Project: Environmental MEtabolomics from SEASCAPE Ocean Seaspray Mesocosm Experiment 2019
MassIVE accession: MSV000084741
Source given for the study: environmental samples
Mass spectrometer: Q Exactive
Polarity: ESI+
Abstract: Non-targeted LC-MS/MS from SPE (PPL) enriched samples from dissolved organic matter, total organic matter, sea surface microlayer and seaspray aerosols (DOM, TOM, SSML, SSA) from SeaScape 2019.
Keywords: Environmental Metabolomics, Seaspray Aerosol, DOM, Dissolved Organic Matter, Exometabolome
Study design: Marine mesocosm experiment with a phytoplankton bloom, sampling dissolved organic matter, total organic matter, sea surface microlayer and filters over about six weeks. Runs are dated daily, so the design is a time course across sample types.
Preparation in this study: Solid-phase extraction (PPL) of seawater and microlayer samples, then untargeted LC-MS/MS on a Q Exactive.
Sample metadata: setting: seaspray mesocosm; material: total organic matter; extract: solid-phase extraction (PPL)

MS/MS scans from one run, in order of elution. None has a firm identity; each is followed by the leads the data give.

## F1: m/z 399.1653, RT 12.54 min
over 20% | 59.0490 [C3H7O+]	149.0234 [C8H5O3+]	163.0390 [C9H7O3+]	189.0547 [C11H9O3+]	207.0653 [C11H11O4+]	323.1510
up to 20% | 117.0545 [C5H9O3+]	117.0912 [C6H13O2+]	193.0495 [C10H9O4+]	208.0682	247.0957	262.0802	283.0810 [C13H15O7+]	323.1144	339.1624
ID: Tentative composition C19H27O9+.

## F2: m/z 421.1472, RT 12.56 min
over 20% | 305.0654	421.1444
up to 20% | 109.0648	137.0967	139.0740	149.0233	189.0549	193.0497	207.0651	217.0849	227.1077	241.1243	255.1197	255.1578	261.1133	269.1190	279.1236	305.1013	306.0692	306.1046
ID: Likely formula C19H26O9 ([M+Na]+, ion C19H26NaO9+).

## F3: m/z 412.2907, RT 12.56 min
over 20% | 73.0646 [C4H9O+]	145.0859 [C7H13O3+]
up to 20% | 87.0438 [C4H7O2+]	131.0696 [C6H11O3+]
ID: Tentative composition C19H42NO8+.

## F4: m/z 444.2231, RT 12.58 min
over 20% | 149.0234 [C8H5O3+]	150.0267	193.0494 [C10H9O4+]	342.0691
up to 20% | 50.8970	62.0408	63.9031	68.0662	85.8860	110.0203	189.0547 [C11H9O3+]	190.0580	191.1069 [C12H15O2+]	194.0531	207.0667	213.1264	214.1314	233.0818	234.0841	341.0650	341.8094	355.2539	360.0834	386.1006	408.2566	430.1195
ID: Likely formula C21H30O9 ([M+NH4]+, ion C21H34NO9+). Class: Benzene and substituted derivatives.

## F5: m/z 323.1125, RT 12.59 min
over 20% | 149.0232 [C8H5O3+]	163.0389 [C9H7O3+]	189.0546 [C11H9O3+]	207.0651 [C11H11O4+]
up to 20% | 69.0697	117.0546	133.0285	193.0493 [C10H9O4+]	203.1067	217.0858 [C13H13O3+]	231.1002	233.0800	245.1157	255.0855 [C12H15O6+ (C4H4O lost)]	263.1092	283.0810 [C13H15O7+ (C3H4 lost)]	323.1128 [precursor]
ID: Tentative composition C16H19O7+.

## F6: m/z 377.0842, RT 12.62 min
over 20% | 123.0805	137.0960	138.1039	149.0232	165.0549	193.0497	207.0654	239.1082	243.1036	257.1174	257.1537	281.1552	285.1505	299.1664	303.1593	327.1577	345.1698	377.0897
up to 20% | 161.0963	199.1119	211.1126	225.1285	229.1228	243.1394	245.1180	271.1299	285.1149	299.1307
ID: By mass alone: 137.0960 C9H13O+, 123.0805 C8H11O+.

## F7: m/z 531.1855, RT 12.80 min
over 20% | 149.0234 [C8H5O3+]	189.0548 [C11H9O3+]	193.0496 [C10H9O4+]	341.0657 [C18H13O7+]	359.0763 [C18H15O8+]	385.0922 [C20H17O8+]	429.1180 [C22H21O9+]
up to 20% | 133.0283 [C8H5O2+]	143.0490 [C10H7O+]	171.0441 [C11H7O2+]	175.0392 [C10H7O3+]	177.0550	207.0646	219.0653	233.0804 [C13H13O4+]	255.0860 [C12H15O6+]	263.0909	281.1019 [C14H17O6+]	369.0965	381.0962	473.1437 [C24H25O10+ (C3H6O lost)]
ID: Tentative composition C27H31O11+.

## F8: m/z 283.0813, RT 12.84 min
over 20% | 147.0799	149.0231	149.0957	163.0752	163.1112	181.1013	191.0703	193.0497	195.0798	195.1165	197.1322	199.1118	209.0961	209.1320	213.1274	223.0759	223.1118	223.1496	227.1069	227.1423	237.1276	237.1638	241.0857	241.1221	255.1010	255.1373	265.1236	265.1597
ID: Composition C13H15O7+; not identified further. A better scan would help confirm this.

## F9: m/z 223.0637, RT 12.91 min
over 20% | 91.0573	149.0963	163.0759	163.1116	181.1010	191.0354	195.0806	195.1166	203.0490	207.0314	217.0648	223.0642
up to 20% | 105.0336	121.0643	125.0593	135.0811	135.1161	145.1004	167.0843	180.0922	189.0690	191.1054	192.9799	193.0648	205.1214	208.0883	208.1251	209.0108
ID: By mass alone: 121.0643 C8H9O+.

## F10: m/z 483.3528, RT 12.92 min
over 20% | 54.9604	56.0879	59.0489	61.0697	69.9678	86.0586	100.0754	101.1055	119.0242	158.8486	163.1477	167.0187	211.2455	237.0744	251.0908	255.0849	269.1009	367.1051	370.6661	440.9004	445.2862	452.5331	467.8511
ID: Tentative composition C24H51O9+. A better scan would help confirm this.

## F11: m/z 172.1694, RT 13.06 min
over 20% | 172.1697 [precursor]
up to 20% | 60.0442 [C2H6NO+]	116.1069 [C6H14NO+ from *N(CCCC)C(C)=O]	130.1591 [C8H20N+ (C2H2O lost)]
ID: [M+H]+ of C10H21NO, probably N,N-Dibutylacetamide, CCCCN(CCCC)C(C)=O.
Chance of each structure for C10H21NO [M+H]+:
N,N-Dibutylacetamide, CCCCN(CCCC)C(C)=O (0.71)
something else (0.29)

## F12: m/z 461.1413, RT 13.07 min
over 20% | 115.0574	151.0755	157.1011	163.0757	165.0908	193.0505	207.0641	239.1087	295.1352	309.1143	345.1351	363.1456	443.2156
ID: Tentative composition C21H26NaO10+. A better scan would help confirm this.

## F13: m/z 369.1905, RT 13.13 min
over 20% | 149.0235 [C8H5O3+]	189.0549 [C11H9O3+]	253.1073 [C13H17O5+]	293.1388 [C16H21O5+ (C3H8O2 lost)]
up to 20% | 59.0491 [C3H7O+]	69.0697	167.0340 [C8H7O4+]	185.0449	207.0654 [C11H11O4+]	235.0956	327.0768
ID: Likely formula C19H28O7 ([M+H]+, ion C19H29O7+).

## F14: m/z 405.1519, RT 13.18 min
over 20% | 405.1510 [precursor]
up to 20% | 109.0648 [C7H9O+]	151.0749 [C9H11O2+]	185.0965 [C13H13O+]	197.0961 [C14H13O+]	213.1277 [C15H17O+]	215.1066 [C14H15O2+]	225.1279 [C16H17O+]	231.1015 [C14H15O3+]	239.1426 [C17H19O+]	243.1017 [C15H15O3+]	253.1231 [C17H17O2+]	257.1178 [C16H17O3+]	267.1367	281.1529	285.1131	285.1500	289.0680 [C13H14NaO6+]	295.1339	299.1654	305.0994 [C14H18NaO6+]	309.1475	313.1457	327.1265	327.1608	341.1774	345.1692	359.1923
ID: Tentative composition C19H26NaO8+.

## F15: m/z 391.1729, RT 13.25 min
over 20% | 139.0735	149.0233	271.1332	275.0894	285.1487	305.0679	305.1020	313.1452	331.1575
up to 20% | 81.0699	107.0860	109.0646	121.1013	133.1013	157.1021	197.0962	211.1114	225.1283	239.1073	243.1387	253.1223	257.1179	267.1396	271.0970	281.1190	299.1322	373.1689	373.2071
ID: By mass alone: 133.1013 C10H13+, 121.1013 C9H13+, 109.0646 C7H9O+, 81.0699 C6H9+.

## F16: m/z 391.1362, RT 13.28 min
over 20% | 391.1342 [precursor]
up to 20% | 139.0732 [C6H12NaO2+]	149.0232 [C8H5O3+]	175.0761 [C11H11O2+]	215.1068 [C14H15O2+]	225.1282 [C16H17O+]	229.1230 [C15H17O2+]	239.1073 [C16H15O2+]	253.1227 [C17H17O2+]	255.1385 [C17H19O2+]	257.1177 [C16H17O3+]	267.1394	271.1325 [C17H19O3+]	275.0872	281.1185	299.1313	305.0654	305.1011 [C16H17O6+ (C2H7NaO2 lost)]	313.1464
ID: Tentative composition C18H24NaO8+. A better scan would help confirm this.

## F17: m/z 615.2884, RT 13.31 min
over 20% | 255.1565 [C12H24NaO4+]	273.1668 [C12H26NaO5+]	523.2404 [C27H36N2NaO7+ (C3H8O3 lost)]
up to 20% | 149.0228 [C8H5O3+]	193.0493 [C10H9O4+]	274.1709	339.1327	365.1123	383.1203 [C18H20N2NaO6+]	497.2728	524.2588
ID: Tentative composition C30H44N2NaO10+.

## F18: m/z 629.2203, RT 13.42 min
over 20% | 193.0501 [C10H9O4+]	277.0681 [C12H14NaO6+]	375.1415 [C18H24NaO7+]	541.1845
up to 20% | 57.0334 [C3H5O+]	62.9651	63.9165	109.0652 [C7H9O+]	123.0795 [C8H11O+]	124.0756	139.0385 [C7H7O3+]	143.0854 [C11H11+]	149.0241 [C8H5O3+]	177.0927	207.0653 [C11H11O4+]	365.1248	431.0689	437.3972	500.3328	501.4123	524.6342
ID: Likely formula C30H38O13 ([M+Na]+, ion C30H38NaO13+).

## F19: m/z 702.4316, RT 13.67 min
over 20% | 328.2049 [C24H26N+]	416.2606 [C16H38N3O9+]	458.2999 [C26H40N3O4+]	586.4084 [C35H56NO6+]	640.4581	658.4717	684.4557
ID: Likely formula C38H59N3O9 ([M+H]+, ion C38H60N3O9+). A better scan would help confirm this.
